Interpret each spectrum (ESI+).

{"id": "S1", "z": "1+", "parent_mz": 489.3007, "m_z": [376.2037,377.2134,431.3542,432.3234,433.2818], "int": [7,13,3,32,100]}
Best ion formula, uncertain: C29H44O4P+. What was isolated is the M+2 isotope of that ion. RT 16.1 min.

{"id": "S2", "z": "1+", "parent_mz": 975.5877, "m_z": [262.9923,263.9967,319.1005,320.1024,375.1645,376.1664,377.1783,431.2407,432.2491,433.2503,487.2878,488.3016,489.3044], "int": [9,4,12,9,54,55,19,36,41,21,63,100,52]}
Best ion formula, uncertain: C58H87O8P2+. What was isolated is the M+2 isotope of that ion. RT 16.1 min.

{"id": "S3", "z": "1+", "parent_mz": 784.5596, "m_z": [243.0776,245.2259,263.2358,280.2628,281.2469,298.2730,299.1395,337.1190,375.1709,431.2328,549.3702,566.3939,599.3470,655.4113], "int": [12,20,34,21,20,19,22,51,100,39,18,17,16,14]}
No formula scored well. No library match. RT 16.2 min.

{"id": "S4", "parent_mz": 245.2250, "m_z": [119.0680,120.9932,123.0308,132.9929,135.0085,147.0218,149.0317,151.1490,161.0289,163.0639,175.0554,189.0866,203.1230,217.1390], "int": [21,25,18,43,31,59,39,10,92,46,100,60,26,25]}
Composition C18H29+; not identified further. This scan alone may not settle the call. Some main peaks are unassigned, so the spectrum may be mixed. RT 16.3 min.

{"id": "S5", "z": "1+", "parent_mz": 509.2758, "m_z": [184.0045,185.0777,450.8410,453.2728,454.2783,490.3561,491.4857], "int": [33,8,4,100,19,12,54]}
Composition C29H43NaO4P+; not identified further. This ion alone may not settle the call. RT 16.4 min.

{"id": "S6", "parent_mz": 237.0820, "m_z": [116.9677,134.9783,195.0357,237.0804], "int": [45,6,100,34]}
Probably not a sample metabolite as such: calcium adduct ion, CaC8H21O3S+. RT 16.4 min.

{"id": "S7", "z": "1+", "parent_mz": 590.4233, "m_z": [121.0645,131.0699,133.0856,147.0800,149.0955,165.0905,177.1118,191.1064,209.1169,247.2049,273.2209,291.2310,335.2574,447.2575], "int": [26,5,100,14,5,36,26,5,15,54,7,87,7,7], "assignment": ["C8H9O+","C6H11O3+","","C10H11O+","C10H13O+","C10H13O2+","","C12H15O2+","C12H17O3+","C17H27O+","C19H29O+","C19H31O2+","","C22H39O9+ (loss of C9H21N)"]}
[M+NH4]+ of C31H56O9; a weak lead is CCCCCCCCCc1ccc(OCCOCCOCCOCCOCCOCCOCCOCCO)cc1 or something close to it. RT 16.5 min.
Chance of each structure for C31H56O9 [M+NH4]+: CCCCCCCCCc1ccc(OCCOCCOCCOCCOCCOCCOCCOCCO)cc1 (0.32) | CCCCCCC(C)(C)c1ccc(OCCOCCOCCOCCOCCOCCOCCOCCO)cc1 (0.06) | CCC(C)CCC(CC)c1ccc(OCCOCCOCCOCCOCCOCCOCCOCCO)cc1 (0.04) | CCCCC(CCCC)c1ccc(OCCOCCOCCOCCOCCOCCOCCOCCO)cc1 (0.04) | CCCCCC(C)(CC)c1ccc(OCCOCCOCCOCCOCCOCCOCCOCCO)cc1 (0.03) | other (0.51)

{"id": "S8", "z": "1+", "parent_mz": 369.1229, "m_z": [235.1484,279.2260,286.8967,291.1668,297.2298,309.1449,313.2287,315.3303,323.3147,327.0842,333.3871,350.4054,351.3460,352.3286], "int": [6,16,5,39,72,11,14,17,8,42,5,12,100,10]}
Best ion formula, uncertain: C21H22O4P+. This scan alone may not settle the call. RT 16.6 min.

{"id": "S9", "z": "1+", "parent_mz": 487.2944, "m_z": [319.1086,375.1712,431.2334], "int": [18,100,15], "assignment": ["C17H20O4P+ (loss of C12H24)","C21H28O4P+ (loss of C8H16)","C25H36O4P+ (loss of C4H8)"]}
[M+H]+ of C29H43O4P; best candidate, uncertain: CC(C)(C)c1cc2c(c(C(C)(C)C)c1)OP(=O)(O)Oc1c(cc(C(C)(C)C)cc1C(C)(C)C)C2. RT 16.6 min.
Chance of each structure for C29H43O4P [M+H]+: CC(C)(C)c1cc2c(c(C(C)(C)C)c1)OP(=O)(O)Oc1c(cc(C(C)(C)C)cc1C(C)(C)C)C2 (0.53) | CC(C)(C)c1ccc2c(C(C)(C)C)c1Cc1c(C(C)(C)C)ccc(c1C(C)(C)C)OP(=O)(O)O2 (0.04) | COP1(=O)Oc2c(cc(C(C)(C)C)cc2C(C)(C)C)-c2cc(C(C)(C)C)cc(C(C)(C)C)c2O1 (0.04) | CC(C)(C)c1cc2c(c(C(C)(C)C)c1)Cc1c(cc(C(C)(C)C)cc1C(C)(C)C)OP(=O)(O)O2 (0.04) | other (0.35)

{"id": "S10", "z": "1+", "parent_mz": 479.1928, "m_z": [117.0097,127.0153,147.0203,179.0464,195.0413,209.0571,211.0515,227.0675,243.0177,273.0282,323.1766,338.2763,353.1869,479.1934], "int": [49,46,41,29,10,22,8,12,26,100,13,13,20,20], "assignment": ["","C2H8O4P+","C5H8O3P+","C6H12O4P+","C6H12O5P+","C7H14O5P+","C10H12O3P+","","C6H13O6P2+","C7H15O7P2+","C18H28O3P+ (loss of C3H9O5P)","","C19H30O4P+ (loss of C2H7O4P)","C21H37O8P2+ (precursor)"]}
C21H37O8P2+; most likely C21H36O8P2 as [M+H]+. No structure assigned. RT 16.6 min.
Chance of each structure for C21H36O8P2 [M+H]+: COP(=O)(OC)OCC1(CO)COP(Oc2ccc(C(C)(C)C)cc2C(C)(C)C)OC1 (in silico) (0.13) | other (0.87)

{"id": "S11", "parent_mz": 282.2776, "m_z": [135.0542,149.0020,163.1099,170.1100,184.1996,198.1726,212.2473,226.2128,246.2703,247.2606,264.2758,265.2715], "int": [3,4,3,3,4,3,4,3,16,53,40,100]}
Best ion formula, uncertain: C18H36NO+. Some main peaks are unassigned, so the spectrum may be mixed. RT 16.7 min.

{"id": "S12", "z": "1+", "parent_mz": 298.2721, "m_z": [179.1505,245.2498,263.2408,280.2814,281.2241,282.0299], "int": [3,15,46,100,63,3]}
Best ion formula, uncertain: C18H36NO2+. This scan alone may not settle the call. Some main peaks are unassigned, so the spectrum may be mixed. RT 16.9 min.

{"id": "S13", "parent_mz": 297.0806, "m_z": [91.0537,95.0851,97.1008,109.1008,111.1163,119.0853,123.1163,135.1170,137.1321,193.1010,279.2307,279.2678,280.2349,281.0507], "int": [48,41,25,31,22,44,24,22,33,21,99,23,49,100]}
Low-mass fragments fit 135.1170 C10H15+, 119.0853 C9H11+, 111.1163 C8H15+, 109.1008 C8H13+, 97.1008 C7H13+, 95.0851 C7H11+, 91.0537 C7H7+. Commonly read as 91.0537 (benzyl or tropylium), though other structures fit. No formula scored well. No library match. RT 16.9 min.

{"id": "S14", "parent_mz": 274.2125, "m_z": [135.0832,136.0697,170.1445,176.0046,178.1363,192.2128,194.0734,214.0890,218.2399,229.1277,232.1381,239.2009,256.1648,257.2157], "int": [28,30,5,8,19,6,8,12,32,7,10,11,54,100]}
Composition C16H29NNaO+; not identified further. This ion alone may not settle the call. Some main peaks are unassigned, so the spectrum may be mixed. RT 17.0 min.

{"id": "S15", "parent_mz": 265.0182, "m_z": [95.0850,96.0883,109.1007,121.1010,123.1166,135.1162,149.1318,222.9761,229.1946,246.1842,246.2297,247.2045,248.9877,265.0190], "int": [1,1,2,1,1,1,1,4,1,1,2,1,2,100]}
No formula scored well. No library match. RT 17.0 min.

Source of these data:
Organism or sample type: Homo sapiens
Instrument: LTQ Orbitrap Velos
Preparation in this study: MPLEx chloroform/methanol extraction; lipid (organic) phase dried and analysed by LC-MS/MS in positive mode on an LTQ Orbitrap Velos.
Sample metadata: time: 7 hours; treatment: mock infection; method: lipidomics, positive mode; material: Calu-3 2B4 cells
Dataset: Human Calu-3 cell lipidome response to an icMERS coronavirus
